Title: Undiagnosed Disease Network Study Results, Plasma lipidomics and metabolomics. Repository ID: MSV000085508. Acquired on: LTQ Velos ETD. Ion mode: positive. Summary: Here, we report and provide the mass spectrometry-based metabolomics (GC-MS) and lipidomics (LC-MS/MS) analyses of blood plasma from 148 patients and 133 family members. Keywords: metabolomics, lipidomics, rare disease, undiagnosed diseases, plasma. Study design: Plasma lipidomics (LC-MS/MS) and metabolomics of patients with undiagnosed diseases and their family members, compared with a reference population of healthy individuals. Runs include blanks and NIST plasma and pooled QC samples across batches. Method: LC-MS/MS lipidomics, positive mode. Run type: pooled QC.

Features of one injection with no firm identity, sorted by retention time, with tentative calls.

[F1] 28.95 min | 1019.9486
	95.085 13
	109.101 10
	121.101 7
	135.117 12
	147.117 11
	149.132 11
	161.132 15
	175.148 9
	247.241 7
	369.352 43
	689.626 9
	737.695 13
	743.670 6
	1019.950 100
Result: C72H123O2+; most likely C72H122O2 as [M+H]+. No structure assigned. A better scan would help confirm this.
Peaks:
95.085 = C7H11+
109.101 = C8H13+
121.101 = C9H13+
135.117 = C10H15+
147.117 = C11H15+
149.132 = C11H17+
161.132 = C12H17+
175.148 = C13H19+
247.241 = C18H31+
369.352 = C27H45+
737.695 = C54H89+
743.670 = C52H87O2+
1019.950 = C72H123O2+ precursor
Ranked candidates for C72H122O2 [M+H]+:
CC(C)CCCC(C)C1CCC2C3CC=C4CC(CCCCCCCCC=CCCCCCCCC(=O)OC5CCC6(C)C(=CCC7C6CCC6(C)C(C(C)CCCC(C)C)CCC76)C5)CCC4(C)C3CCC12C, p=25%
not listed, p=75%

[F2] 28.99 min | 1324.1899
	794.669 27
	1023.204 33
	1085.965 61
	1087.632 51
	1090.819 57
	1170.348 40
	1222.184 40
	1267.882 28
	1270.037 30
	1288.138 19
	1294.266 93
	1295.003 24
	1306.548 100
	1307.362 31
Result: Tentative composition C90H156NaO4+. Another ion of the same compound would help confirm this.

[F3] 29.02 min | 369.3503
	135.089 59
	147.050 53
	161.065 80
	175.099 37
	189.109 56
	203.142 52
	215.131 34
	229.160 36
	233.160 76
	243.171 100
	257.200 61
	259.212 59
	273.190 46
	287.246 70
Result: Tentative composition C27H45+. A better scan would help confirm this. Some main peaks are unassigned, so the spectrum may be mixed.

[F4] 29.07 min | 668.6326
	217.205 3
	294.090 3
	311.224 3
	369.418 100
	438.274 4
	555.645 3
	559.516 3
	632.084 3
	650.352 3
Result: Ion formula C45H82NO2+; adduct and structure open. A better scan would help confirm this. Some main peaks are unassigned, so the spectrum may be mixed.

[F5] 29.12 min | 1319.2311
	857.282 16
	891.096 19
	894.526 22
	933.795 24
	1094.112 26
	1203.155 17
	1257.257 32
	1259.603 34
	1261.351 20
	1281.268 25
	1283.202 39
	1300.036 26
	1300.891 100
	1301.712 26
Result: Tentative composition C90H160NO4+. Another ion of the same compound would help confirm this.

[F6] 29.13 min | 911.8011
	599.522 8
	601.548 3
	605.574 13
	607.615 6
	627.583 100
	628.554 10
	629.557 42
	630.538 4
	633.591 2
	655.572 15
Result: Ion formula C57H108NaO6+; adduct and structure open. A better scan would help confirm this. Some main peaks are unassigned, so the spectrum may be mixed.

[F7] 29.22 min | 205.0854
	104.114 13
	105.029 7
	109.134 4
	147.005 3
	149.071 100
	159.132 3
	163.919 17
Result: Tentative composition C12H13O3+. A better scan would help confirm this. Some main peaks are unassigned, so the spectrum may be mixed.

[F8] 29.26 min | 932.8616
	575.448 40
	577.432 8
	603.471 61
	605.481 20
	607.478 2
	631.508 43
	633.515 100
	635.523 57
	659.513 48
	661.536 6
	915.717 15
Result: Ion formula C59H114NO6+; adduct and structure open. A better scan would help confirm this. Some main peaks are unassigned, so the spectrum may be mixed.

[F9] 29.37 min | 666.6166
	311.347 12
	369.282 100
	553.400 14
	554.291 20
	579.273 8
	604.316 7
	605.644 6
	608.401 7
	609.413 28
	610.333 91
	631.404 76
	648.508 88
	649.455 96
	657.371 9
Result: Tentative composition C45H80NO2+. A better scan would help confirm this. Some main peaks are unassigned, so the spectrum may be mixed.

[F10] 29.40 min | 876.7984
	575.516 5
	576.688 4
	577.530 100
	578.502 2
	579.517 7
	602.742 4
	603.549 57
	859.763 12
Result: Ion formula C55H106NO6+; adduct and structure open. A better scan would help confirm this.

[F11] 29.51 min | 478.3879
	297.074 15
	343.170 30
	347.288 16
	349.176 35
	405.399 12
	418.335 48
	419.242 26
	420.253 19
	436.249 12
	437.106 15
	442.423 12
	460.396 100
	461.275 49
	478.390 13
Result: Tentative composition C29H52NO4+. A better scan would help confirm this. Some main peaks are unassigned, so the spectrum may be mixed.

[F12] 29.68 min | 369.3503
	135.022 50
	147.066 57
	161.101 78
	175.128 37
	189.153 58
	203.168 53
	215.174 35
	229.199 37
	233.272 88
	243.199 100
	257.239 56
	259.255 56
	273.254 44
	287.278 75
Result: Ion formula C27H45+; adduct and structure open. A better scan would help confirm this. Some main peaks are unassigned, so the spectrum may be mixed.

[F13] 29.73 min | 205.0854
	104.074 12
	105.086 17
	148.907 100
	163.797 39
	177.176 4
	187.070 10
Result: Tentative composition C12H13O3+. A better scan would help confirm this. Some main peaks are unassigned, so the spectrum may be mixed.

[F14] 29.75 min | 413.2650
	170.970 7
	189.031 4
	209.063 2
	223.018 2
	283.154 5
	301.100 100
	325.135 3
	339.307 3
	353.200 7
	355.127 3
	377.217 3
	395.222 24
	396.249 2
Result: Ion formula C24H38NaO4+; adduct and structure open. Another ion of the same compound would help confirm this. Some main peaks are unassigned, so the spectrum may be mixed.

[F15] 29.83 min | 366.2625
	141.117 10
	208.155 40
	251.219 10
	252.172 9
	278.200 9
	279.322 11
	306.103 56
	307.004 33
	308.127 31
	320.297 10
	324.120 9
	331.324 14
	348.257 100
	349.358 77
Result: Tentative composition C21H36NO4+. Some main peaks are unassigned, so the spectrum may be mixed.

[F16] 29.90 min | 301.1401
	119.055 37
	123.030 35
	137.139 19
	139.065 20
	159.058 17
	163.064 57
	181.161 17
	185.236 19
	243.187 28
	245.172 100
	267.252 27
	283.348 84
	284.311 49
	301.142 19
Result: Tentative composition C16H22NaO4+. A better scan would help confirm this. Some main peaks are unassigned, so the spectrum may be mixed.

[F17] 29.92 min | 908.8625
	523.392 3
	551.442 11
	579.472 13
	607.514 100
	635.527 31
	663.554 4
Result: Ion formula C57H114NO6+; adduct and structure open. A better scan would help confirm this. Some main peaks are unassigned, so the spectrum may be mixed.

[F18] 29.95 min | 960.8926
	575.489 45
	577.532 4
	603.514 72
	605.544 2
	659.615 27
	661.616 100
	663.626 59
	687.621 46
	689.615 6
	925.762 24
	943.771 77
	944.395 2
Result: Ion formula C61H118NO6+; adduct and structure open.

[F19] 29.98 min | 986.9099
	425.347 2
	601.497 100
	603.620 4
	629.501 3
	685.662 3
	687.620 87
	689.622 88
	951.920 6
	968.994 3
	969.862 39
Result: Ion formula C63H120NO6+; adduct and structure open. A better scan would help confirm this. Some main peaks are unassigned, so the spectrum may be mixed.

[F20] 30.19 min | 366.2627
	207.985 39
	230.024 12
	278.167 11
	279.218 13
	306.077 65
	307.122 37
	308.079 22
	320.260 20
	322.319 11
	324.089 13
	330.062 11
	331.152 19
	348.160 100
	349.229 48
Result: Tentative composition C21H36NO4+. A better scan would help confirm this. Some main peaks are unassigned, so the spectrum may be mixed.

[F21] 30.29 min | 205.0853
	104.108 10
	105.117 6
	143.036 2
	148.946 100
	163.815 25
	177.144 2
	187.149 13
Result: Tentative composition C12H13O3+. A better scan would help confirm this. Some main peaks are unassigned, so the spectrum may be mixed.

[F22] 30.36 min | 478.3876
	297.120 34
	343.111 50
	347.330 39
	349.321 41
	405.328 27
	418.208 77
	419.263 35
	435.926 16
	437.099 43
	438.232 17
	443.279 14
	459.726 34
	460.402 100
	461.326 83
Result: Tentative composition C29H52NO4+. Some main peaks are unassigned, so the spectrum may be mixed.

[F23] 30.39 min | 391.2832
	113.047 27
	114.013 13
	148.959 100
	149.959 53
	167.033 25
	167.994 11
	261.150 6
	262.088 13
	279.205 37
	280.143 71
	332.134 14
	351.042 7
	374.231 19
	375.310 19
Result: Tentative composition C24H39O4+. Some main peaks are unassigned, so the spectrum may be mixed.

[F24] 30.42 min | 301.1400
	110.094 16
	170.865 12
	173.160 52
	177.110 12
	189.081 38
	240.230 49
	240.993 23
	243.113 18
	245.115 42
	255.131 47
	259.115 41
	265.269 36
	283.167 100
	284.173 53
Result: Tentative composition C16H22NaO4+. A better scan would help confirm this. Some main peaks are unassigned, so the spectrum may be mixed.

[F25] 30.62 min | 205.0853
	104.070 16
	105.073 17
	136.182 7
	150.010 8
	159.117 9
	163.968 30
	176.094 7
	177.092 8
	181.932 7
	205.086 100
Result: Tentative composition C12H13O3+. A better scan would help confirm this.

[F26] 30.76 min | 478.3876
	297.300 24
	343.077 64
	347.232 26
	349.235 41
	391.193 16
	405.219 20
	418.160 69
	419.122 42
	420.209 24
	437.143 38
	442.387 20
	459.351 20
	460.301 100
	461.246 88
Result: Tentative composition C29H52NO4+. Some main peaks are unassigned, so the spectrum may be mixed.

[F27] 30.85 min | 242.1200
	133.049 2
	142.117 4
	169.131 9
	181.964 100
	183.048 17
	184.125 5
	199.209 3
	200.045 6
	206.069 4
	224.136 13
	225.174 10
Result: Tentative composition C12H20NO2S+. A better scan would help confirm this. Some main peaks are unassigned, so the spectrum may be mixed.

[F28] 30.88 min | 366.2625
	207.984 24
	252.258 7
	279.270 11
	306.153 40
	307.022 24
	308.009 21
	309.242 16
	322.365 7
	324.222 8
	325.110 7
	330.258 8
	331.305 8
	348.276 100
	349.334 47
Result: Tentative composition C21H36NO4+. Some main peaks are unassigned, so the spectrum may be mixed.

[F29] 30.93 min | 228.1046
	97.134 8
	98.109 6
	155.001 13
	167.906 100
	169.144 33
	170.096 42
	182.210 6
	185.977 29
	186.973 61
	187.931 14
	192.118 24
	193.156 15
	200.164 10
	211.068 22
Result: Not annotated.
